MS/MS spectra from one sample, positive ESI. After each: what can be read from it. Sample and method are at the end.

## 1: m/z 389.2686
mz 353.2483, abundance 1.00, ann C24H33O2+ (2 H2O lost)
mz 389.2680, abundance 0.61, ann C24H37O4+ (precursor)
mz 371.2578, abundance 0.50, ann C24H35O3+ (H2O lost)
mz 335.2393, abundance 0.40, ann C24H31O+ (3 H2O lost)
mz 354.2490, abundance 0.18
mz 372.2633, abundance 0.17
mz 271.1699, abundance 0.16, ann C18H23O2+
mz 227.1413, abundance 0.09
mz 197.1344, abundance 0.09
mz 245.1500, abundance 0.09
mz 355.2570, abundance 0.08
mz 225.1638, abundance 0.07, ann C17H21+
mz 336.2411, abundance 0.07
mz 199.1479, abundance 0.06, ann C15H19+
mz 145.1002, abundance 0.06
mz 317.2274, abundance 0.05, ann C24H29+ (H8O4 lost)
mz 159.1156, abundance 0.05
mz 175.1106, abundance 0.05
-> Tentatively 7-Ketodeoxycholic acid, CC(CCC(=O)O)C1CCC2C3C(=O)CC4CC(O)CCC4(C)C3CC(O)C12C (C24H38O5, [M+H-H2O]+). Likely class: Steroids and steroid derivatives. RT = 4.2 min.
Possible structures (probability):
7-Ketodeoxycholic acid, CC(CCC(=O)O)C1CCC2C3C(=O)CC4CC(O)CCC4(C)C3CC(O)C12C as [M+H-H2O]+: 70%
CC(CCC(=O)O)C1CCC2C3=CCC4CC(O)CCC4(C)C3=CC(O)C21C as [M+H]+: 4%
other: 26%

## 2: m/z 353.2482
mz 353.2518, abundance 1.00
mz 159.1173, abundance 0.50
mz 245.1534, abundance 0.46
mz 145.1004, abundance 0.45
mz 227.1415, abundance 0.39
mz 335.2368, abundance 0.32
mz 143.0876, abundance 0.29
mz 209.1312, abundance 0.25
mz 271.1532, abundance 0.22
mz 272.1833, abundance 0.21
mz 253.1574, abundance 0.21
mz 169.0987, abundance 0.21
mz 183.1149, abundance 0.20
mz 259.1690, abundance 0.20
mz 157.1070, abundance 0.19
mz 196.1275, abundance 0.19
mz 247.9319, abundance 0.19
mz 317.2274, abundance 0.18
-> Neutral losses: H2O to 335.2368, 2 H2O to 317.2274. Tentative formulas, best first: C24H33O2+ (score 0.86, explains 39%). Under C24H33O2+: fragment formulas: 335.2368 C24H31O+, 317.2274 C24H29+, 259.1690 C17H23O2+, 245.1534 C16H21O2+, 159.1173 C12H15+, 145.1004 C11H13+. RT = 4.2 min

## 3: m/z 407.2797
mz 353.2478, abundance 1.00, ann C24H33O2+ (3 H2O lost)
mz 389.2690, abundance 0.61, ann C24H37O4+ (H2O lost)
mz 371.2579, abundance 0.40, ann C24H35O3+ (2 H2O lost)
mz 354.2510, abundance 0.24
mz 407.2803, abundance 0.24, ann C24H39O5+ (precursor)
mz 390.2729, abundance 0.19
mz 307.2426, abundance 0.18, ann C23H31+
mz 372.2617, abundance 0.18
mz 335.2391, abundance 0.15, ann C24H31O+ (H8O4 lost)
mz 243.1391, abundance 0.12
mz 213.1649, abundance 0.07, ann C16H21+
mz 197.1343, abundance 0.06
mz 245.1557, abundance 0.06
mz 231.1728, abundance 0.05
mz 325.2534, abundance 0.05, ann C23H33O+ (CH6O4 lost)
mz 199.1484, abundance 0.05, ann C15H19+
mz 285.1856, abundance 0.05
mz 271.1695, abundance 0.04
-> Tentatively 3-alpha-7-beta-12-keto, CC(CCC(=O)O)C1CCC2C3C(O)CC4CC(O)CCC4(C)C3CC(=O)C12C (C24H38O5, [M+H]+). Likely class: Steroids and steroid derivatives. RT = 4.3 min.
Possible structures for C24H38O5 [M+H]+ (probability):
3-alpha-7-beta-12-keto, CC(CCC(=O)O)C1CCC2C3C(O)CC4CC(O)CCC4(C)C3CC(=O)C12C: 57%
3alpha,12beta-Dihydroxy-11-oxo-5beta-cholan-24-oic Acid, CC(CCC(=O)O)C1CCC2C3CCC4CC(O)CCC4(C)C3C(=O)C(O)C12C: 5%
CC(CCC(=O)O)C1CC(=O)C2C3CCC4CC(O)CCC4(C)C3CC(O)C12C: 4%
other: 34%

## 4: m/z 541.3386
mz 373.2733, abundance 1.00, ann C24H37O3+
mz 355.2606, abundance 0.98
mz 356.2700, abundance 0.34, ann C24H36O2+•
mz 245.1520, abundance 0.12
mz 391.2860, abundance 0.11, ann C24H39O4+
mz 199.1449, abundance 0.11
mz 374.2725, abundance 0.11
mz 440.1179, abundance 0.10
mz 505.1014, abundance 0.09
mz 213.1636, abundance 0.09, ann C16H21+
mz 135.0857, abundance 0.09
mz 143.0921, abundance 0.09
mz 539.2877, abundance 0.09
mz 241.1978, abundance 0.08
mz 481.3154, abundance 0.08, ann C27H45O7+ (C2H4O2 lost)
mz 86.0968, abundance 0.08
mz 222.1528, abundance 0.08
mz 120.9952, abundance 0.07
-> Tentative composition C29H49O9+. Likely class: Steroids and steroid derivatives. RT = 4.3 min

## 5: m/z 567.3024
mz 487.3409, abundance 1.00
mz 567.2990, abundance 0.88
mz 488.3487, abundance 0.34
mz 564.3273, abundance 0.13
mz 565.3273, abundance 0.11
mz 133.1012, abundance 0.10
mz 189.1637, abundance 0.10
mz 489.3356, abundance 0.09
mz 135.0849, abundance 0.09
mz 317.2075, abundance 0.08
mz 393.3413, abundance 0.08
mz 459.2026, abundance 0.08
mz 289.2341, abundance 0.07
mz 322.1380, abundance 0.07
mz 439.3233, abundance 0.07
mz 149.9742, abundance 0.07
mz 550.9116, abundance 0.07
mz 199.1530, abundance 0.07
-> By mass alone: 133.1012 C10H13+. RT = 4.3 min

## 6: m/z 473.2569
mz 357.2815, abundance 1.00, ann C21H41O2S+
mz 358.2836, abundance 0.20
mz 195.1371, abundance 0.13, ann C12H19O2+
mz 375.2878, abundance 0.12, ann C24H39O3+ (H2O4S lost)
mz 470.3266, abundance 0.07
mz 109.1013, abundance 0.07, ann C8H13+
mz 175.1444, abundance 0.06
mz 357.2267, abundance 0.05
mz 133.1028, abundance 0.05
mz 471.3329, abundance 0.05
mz 350.1781, abundance 0.04
mz 135.1254, abundance 0.04
mz 149.1357, abundance 0.04
mz 161.1293, abundance 0.04
mz 159.1146, abundance 0.04
mz 189.1586, abundance 0.03
mz 265.2051, abundance 0.03
mz 209.1487, abundance 0.03
-> C24H41O7S+; most likely C24H40O7S as [M+H]+. No structure assigned. Likely class: Steroids and steroid derivatives. RT = 4.3 min

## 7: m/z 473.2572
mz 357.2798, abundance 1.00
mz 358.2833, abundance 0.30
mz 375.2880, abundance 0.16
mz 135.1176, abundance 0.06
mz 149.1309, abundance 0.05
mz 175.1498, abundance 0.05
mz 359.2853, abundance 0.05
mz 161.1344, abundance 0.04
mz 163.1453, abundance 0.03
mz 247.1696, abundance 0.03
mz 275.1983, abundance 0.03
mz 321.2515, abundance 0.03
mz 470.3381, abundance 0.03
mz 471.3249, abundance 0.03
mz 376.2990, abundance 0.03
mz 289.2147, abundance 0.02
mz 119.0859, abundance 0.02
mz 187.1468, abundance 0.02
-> Ion formula C24H41O7S+; adduct and structure open. A better scan would help confirm this. RT = 4.4 min

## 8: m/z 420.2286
mz 295.1443, abundance 1.00, ann C18H19N2O2+
mz 296.1462, abundance 0.32
mz 130.0654, abundance 0.21, ann C9H8N+
mz 166.0844, abundance 0.18
mz 291.1739, abundance 0.16, ann C21H23O+
mz 303.1677, abundance 0.08
mz 180.1044, abundance 0.06
mz 235.1246, abundance 0.06, ann C16H15N2+
mz 234.1129, abundance 0.05, ann C13H16NO3+
mz 221.1023, abundance 0.05
mz 277.1359, abundance 0.04
mz 281.1223, abundance 0.03
mz 236.1338, abundance 0.03
mz 130.0417, abundance 0.02
mz 297.1493, abundance 0.02
mz 164.0703, abundance 0.02
-> Tentative composition C25H30N3O3+. RT = 4.4 min

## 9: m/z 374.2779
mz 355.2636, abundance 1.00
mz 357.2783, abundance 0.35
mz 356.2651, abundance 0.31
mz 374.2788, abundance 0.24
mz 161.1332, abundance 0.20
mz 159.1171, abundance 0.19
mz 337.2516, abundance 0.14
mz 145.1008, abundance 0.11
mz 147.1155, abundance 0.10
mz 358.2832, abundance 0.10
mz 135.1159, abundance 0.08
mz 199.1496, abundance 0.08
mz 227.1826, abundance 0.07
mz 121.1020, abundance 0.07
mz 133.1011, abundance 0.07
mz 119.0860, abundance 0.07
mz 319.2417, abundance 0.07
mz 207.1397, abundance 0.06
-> By mass alone: 161.1332 C12H17+, 159.1171 C12H15+, 145.1008 C11H13+, 133.1011 C10H13+, 121.1020 C9H13+, 119.0860 C9H11+. RT = 4.4 min

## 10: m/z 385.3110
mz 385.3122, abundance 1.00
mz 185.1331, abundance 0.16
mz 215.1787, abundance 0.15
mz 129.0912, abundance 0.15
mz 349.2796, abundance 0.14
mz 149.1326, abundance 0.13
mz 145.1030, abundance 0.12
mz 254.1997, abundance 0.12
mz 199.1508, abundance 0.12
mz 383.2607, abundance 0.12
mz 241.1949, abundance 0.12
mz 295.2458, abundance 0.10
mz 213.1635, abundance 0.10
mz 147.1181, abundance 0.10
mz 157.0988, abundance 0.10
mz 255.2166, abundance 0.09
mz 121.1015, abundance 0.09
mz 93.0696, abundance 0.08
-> Tentative composition C26H41O2+. RT = 4.5 min

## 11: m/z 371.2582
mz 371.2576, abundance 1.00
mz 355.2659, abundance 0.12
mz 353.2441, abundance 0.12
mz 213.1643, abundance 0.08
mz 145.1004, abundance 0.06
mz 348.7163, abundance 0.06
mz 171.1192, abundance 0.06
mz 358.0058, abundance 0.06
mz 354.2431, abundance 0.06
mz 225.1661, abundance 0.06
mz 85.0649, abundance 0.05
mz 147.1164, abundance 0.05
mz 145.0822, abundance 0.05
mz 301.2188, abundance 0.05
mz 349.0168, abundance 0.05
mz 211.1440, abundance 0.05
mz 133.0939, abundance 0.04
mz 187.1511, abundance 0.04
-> Ion formula C24H35O3+; adduct and structure open. May be an in-source fragment. RT = 4.5 min

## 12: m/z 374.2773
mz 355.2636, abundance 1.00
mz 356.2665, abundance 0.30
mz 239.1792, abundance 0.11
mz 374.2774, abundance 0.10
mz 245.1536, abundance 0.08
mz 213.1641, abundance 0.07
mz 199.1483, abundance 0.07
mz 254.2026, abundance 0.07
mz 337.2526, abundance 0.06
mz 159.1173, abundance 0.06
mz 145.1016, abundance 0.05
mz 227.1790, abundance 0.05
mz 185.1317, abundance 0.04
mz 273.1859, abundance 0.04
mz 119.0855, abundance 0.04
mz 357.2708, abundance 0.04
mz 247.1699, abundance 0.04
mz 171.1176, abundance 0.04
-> By mass alone: 159.1173 C12H15+, 145.1016 C11H13+. RT = 4.5 min

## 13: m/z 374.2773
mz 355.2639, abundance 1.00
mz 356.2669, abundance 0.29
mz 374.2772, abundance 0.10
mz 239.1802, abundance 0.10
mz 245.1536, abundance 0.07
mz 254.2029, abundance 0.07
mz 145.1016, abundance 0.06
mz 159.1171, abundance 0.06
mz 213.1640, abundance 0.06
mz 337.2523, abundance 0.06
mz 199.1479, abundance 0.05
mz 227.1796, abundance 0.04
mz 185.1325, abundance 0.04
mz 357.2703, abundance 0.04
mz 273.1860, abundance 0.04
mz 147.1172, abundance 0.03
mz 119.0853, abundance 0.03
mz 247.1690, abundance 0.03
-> By mass alone: 159.1171 C12H15+, 145.1016 C11H13+. RT = 4.5 min

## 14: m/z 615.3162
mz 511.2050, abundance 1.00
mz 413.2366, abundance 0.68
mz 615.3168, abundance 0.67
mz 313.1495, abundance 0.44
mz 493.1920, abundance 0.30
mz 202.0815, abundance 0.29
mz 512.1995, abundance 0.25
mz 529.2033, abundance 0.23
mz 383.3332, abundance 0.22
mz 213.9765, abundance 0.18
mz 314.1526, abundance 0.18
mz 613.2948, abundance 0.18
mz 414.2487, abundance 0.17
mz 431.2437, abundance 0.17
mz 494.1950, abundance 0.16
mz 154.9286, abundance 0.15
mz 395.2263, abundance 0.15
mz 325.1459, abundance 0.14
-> Tentative composition C33H44N4NaO6+. A better scan would help confirm this. RT = 4.6 min

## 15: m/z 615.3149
mz 313.1508, abundance 1.00
mz 615.3173, abundance 0.98, ann C33H44N4NaO6+ (precursor)
mz 325.1526, abundance 0.44
mz 511.2070, abundance 0.43, ann C30H32NaO6+
mz 202.0839, abundance 0.39, ann C10H13NNaO2+
mz 413.2327, abundance 0.20
mz 314.1556, abundance 0.17
mz 529.2150, abundance 0.16
mz 493.1944, abundance 0.16
mz 326.1554, abundance 0.16
mz 613.2947, abundance 0.16
mz 154.9332, abundance 0.14
mz 190.9545, abundance 0.13
mz 395.2220, abundance 0.11
mz 490.2347, abundance 0.11
mz 303.1735, abundance 0.10
mz 180.1026, abundance 0.09, ann C10H14NO2+
mz 431.2502, abundance 0.09
-> Tentatively Urobilinogen, CCC1=C(C)C(Cc2[nH]c(Cc3[nH]c(CC4NC(=O)C(C)=C4CC)c(C)c3CCC(=O)O)c(CCC(=O)O)c2C)NC1=O (C33H44N4O6, [M+Na]+). Likely class: Tetrapyrroles and derivatives. RT = 4.6 min.
Possible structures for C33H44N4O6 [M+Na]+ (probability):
Urobilinogen, CCC1=C(C)C(Cc2[nH]c(Cc3[nH]c(CC4NC(=O)C(C)=C4CC)c(C)c3CCC(=O)O)c(CCC(=O)O)c2C)NC1=O: 62%
CCC1=C(C)C(Cc2[nH]c(Cc3[nH]c(CC4NC(=O)C(CC)=C4C)c(C)c3CCC(=O)O)c(CCC(=O)O)c2C)NC1=O: 7%
other: 31%

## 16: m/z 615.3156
mz 615.3157, abundance 1.00, ann C33H44N4NaO6+ (precursor)
mz 313.1525, abundance 0.57
mz 202.0844, abundance 0.32, ann C10H13NNaO2+
mz 325.1533, abundance 0.28
mz 180.1023, abundance 0.13, ann C10H14NO2+
mz 303.1702, abundance 0.13
mz 314.1552, abundance 0.12
mz 490.2306, abundance 0.07, ann C26H33N3NaO5+
mz 365.1400, abundance 0.05
mz 511.2090, abundance 0.05, ann C30H32NaO6+
mz 203.0882, abundance 0.04
mz 613.3028, abundance 0.04
mz 190.0820, abundance 0.04, ann C6H12N3O4+
mz 347.1285, abundance 0.04, ann C22H19O4+
mz 326.1565, abundance 0.03
mz 281.1611, abundance 0.03
mz 367.1612, abundance 0.03
mz 146.0569, abundance 0.03
-> Tentatively Urobilinogen, CCC1=C(C)C(Cc2[nH]c(Cc3[nH]c(CC4NC(=O)C(C)=C4CC)c(C)c3CCC(=O)O)c(CCC(=O)O)c2C)NC1=O (C33H44N4O6, [M+Na]+). Likely class: Tetrapyrroles and derivatives. RT = 4.7 min.
Possible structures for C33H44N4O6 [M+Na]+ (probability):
Urobilinogen, CCC1=C(C)C(Cc2[nH]c(Cc3[nH]c(CC4NC(=O)C(C)=C4CC)c(C)c3CCC(=O)O)c(CCC(=O)O)c2C)NC1=O: 54%
CCC1=C(C)C(Cc2[nH]c(Cc3[nH]c(CC4NC(=O)C(CC)=C4C)c(C)c3CCC(=O)O)c(CCC(=O)O)c2C)NC1=O: 16%
other: 30%

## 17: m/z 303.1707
mz 180.1026, abundance 1.00, ann C10H14NO2+
mz 303.1712, abundance 0.27, ann C17H23N2O3+ (precursor)
mz 124.0769, abundance 0.19, ann C7H10NO+
mz 181.1066, abundance 0.06
mz 120.0836, abundance 0.06
mz 134.0965, abundance 0.04, ann C9H12N+
mz 114.0596, abundance 0.04
mz 264.1211, abundance 0.04
mz 181.0839, abundance 0.03
mz 254.1390, abundance 0.03
mz 106.0487, abundance 0.03
mz 261.1324, abundance 0.03
mz 146.1021, abundance 0.03
mz 259.0963, abundance 0.03
mz 301.2970, abundance 0.03
mz 135.1216, abundance 0.03
mz 114.0781, abundance 0.03
mz 162.0974, abundance 0.03
-> C17H23N2O3+; most likely C17H22N2O3 as [M+H]+. No structure assigned. A better scan would help confirm this. RT = 4.7 min

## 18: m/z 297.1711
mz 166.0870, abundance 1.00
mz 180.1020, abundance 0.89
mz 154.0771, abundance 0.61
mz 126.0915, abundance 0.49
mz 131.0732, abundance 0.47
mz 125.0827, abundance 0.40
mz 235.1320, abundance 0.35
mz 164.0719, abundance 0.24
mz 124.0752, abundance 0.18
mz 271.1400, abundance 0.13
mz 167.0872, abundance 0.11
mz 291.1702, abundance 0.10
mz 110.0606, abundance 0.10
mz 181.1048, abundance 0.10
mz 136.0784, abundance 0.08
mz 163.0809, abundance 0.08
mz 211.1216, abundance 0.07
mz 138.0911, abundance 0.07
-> By mass alone: 110.0606 C6H8NO+. RT = 4.7 min

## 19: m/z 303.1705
mz 180.1021, abundance 1.00, ann C10H14NO2+
mz 303.1736, abundance 0.24, ann C17H23N2O3+ (precursor)
mz 181.1038, abundance 0.14
mz 124.0766, abundance 0.12, ann C7H10NO+
mz 125.0842, abundance 0.07
mz 121.0850, abundance 0.06
mz 200.1056, abundance 0.05
mz 145.0885, abundance 0.05
mz 240.1788, abundance 0.05
mz 301.2231, abundance 0.05
mz 87.0741, abundance 0.04
mz 197.9796, abundance 0.04
mz 285.1849, abundance 0.04
mz 81.0668, abundance 0.04
mz 180.0531, abundance 0.04
mz 225.0911, abundance 0.04
mz 137.0966, abundance 0.03
mz 179.0991, abundance 0.03
-> Tentative composition C17H23N2O3+. May be an in-source fragment. RT = 4.7 min

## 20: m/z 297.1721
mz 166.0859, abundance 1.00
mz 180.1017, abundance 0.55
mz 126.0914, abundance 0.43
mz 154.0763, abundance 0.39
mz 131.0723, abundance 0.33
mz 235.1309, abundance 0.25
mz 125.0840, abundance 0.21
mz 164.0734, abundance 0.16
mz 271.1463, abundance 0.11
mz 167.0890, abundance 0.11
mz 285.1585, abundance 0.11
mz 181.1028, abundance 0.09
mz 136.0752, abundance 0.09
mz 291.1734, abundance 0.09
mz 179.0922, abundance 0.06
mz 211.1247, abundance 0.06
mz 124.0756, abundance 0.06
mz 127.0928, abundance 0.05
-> Tentative formulas, best first: C17H21N4O+ (score 0.32, explains 51%). RT = 4.7 min

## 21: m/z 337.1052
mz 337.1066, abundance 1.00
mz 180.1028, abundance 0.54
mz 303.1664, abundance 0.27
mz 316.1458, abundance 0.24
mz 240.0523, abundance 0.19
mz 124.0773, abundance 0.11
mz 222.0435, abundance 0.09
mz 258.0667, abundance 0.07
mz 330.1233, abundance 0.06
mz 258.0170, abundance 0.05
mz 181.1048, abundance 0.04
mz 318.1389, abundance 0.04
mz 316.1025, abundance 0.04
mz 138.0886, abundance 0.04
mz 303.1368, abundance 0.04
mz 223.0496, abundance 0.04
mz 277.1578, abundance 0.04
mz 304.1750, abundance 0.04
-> Ion formula C18H18NaO5+; adduct and structure open. This ion alone may not settle the call. RT = 4.7 min

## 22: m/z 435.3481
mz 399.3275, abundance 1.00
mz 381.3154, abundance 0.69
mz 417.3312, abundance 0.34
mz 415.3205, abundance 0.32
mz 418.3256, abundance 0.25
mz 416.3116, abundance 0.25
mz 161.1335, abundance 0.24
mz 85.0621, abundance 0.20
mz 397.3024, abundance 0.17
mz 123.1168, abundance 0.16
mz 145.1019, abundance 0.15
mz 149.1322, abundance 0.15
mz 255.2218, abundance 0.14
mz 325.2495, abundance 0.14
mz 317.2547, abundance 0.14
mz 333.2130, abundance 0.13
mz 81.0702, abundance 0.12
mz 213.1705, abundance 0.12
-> Tentative composition C27H47O4+. RT = 4.7 min

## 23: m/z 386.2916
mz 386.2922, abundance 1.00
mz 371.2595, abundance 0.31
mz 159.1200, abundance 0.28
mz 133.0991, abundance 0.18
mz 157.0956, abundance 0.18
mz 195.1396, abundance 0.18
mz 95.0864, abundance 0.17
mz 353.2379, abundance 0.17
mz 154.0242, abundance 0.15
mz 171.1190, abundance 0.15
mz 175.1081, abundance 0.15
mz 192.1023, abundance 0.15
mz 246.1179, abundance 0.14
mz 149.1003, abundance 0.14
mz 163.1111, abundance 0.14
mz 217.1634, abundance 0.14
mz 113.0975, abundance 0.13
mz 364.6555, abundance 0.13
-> Tentative composition C21H40NO5+. A better scan would help confirm this. Much of the strong signal is not assigned to this ion. RT = 4.7 min

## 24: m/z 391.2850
mz 355.2642, abundance 1.00, ann C24H35O2+ (2 H2O lost)
mz 373.2745, abundance 0.71, ann C24H37O3+ (H2O lost)
mz 337.2537, abundance 0.55, ann C24H33O+ (3 H2O lost)
mz 356.2645, abundance 0.25
mz 374.2795, abundance 0.21
mz 319.2463, abundance 0.09
mz 391.2825, abundance 0.09, ann C24H39O4+ (precursor)
mz 199.1492, abundance 0.09, ann C15H19+
mz 389.2723, abundance 0.06
mz 195.1380, abundance 0.06, ann C12H19O2+
mz 173.1330, abundance 0.06, ann C13H17+
mz 338.2582, abundance 0.06
mz 259.1689, abundance 0.05, ann C17H23O2+
mz 159.1147, abundance 0.05
mz 121.1039, abundance 0.05
mz 165.1298, abundance 0.05
mz 310.2585, abundance 0.05
mz 213.1694, abundance 0.05
-> Tentatively 12-Ketolithocholic acid, CC(CCC(=O)O)C1CCC2C3CCC4CC(O)CCC4(C)C3CC(=O)C12C (C24H38O4, [M+H]+). Likely class: Steroids and steroid derivatives. RT = 4.9 min.
Possible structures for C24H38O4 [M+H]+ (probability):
12-Ketolithocholic acid, CC(CCC(=O)O)C1CCC2C3CCC4CC(O)CCC4(C)C3CC(=O)C12C: 57%
CC(CCC(=O)O)C1CCC2C3CCC4CCCCC4(C)C3C(=O)C(O)C12C: 7%
3beta-Hydroxy-11-oxo-5beta-cholan-24-oic Acid, CC(CCC(=O)O)C1CCC2C3CCC4CC(O)CCC4(C)C3C(=O)CC12C: 4%
3a,7k-chenodeoxy-cholic-acid, CC(CCC(=O)O)C1CCC2C3C(=O)CC4CC(O)CCC4(C)C3CCC12C: 4%
7beta-Hydroxy-12-oxo-5beta-cholan-24-oic Acid, CC(CCC(=O)O)C1CCC2C3C(O)CC4CCCCC4(C)C3CC(=O)C12C: 4%
other: 24%

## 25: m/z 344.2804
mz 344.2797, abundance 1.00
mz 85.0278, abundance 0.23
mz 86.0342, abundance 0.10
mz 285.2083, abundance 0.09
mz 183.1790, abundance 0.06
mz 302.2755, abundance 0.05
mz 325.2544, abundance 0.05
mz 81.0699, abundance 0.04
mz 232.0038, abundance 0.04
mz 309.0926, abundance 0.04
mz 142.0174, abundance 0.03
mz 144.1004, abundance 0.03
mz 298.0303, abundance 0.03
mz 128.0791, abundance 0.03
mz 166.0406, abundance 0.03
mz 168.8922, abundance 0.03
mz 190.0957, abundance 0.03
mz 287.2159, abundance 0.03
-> Ion formula C19H38NO4+; adduct and structure open. RT = 4.9 min

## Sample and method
Sample origin: Homo sapiens
MS platform: impact
Study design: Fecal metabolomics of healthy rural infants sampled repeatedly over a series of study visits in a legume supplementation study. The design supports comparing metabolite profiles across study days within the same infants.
Sample metadata: clinical group: healthy; material: feces; method: C18 reverse phase, ESI positive, Maxis Impact HD; extract: ethanol-water (9:1); time: day 2
Title: Malawi Legume Study
Tags: Stool, metabolomics
